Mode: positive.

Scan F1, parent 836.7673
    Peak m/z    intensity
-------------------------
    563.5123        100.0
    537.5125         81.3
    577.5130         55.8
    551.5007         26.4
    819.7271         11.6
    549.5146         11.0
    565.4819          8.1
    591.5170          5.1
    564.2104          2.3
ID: Best ion formula, uncertain: C52H102NO6+. Retention time: 1666 s.

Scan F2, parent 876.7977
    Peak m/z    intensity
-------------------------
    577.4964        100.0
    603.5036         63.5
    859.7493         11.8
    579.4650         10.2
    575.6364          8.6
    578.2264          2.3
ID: Best ion formula, uncertain: C55H106NO6+. A better scan would help confirm this. Some main peaks are unassigned, so the spectrum may be mixed. Retention time: 1685 s.

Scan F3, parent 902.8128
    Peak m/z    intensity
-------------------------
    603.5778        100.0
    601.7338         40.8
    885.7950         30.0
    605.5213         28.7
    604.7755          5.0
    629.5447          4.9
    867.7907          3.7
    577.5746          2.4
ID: Best ion formula, uncertain: C57H108NO6+. A better scan would help confirm this. Retention time: 1686 s.

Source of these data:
Organism or sample type: Homo sapiens
Extract: modified Folch chloroform/methanol
Method: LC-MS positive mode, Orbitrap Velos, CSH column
Material: plasma
Data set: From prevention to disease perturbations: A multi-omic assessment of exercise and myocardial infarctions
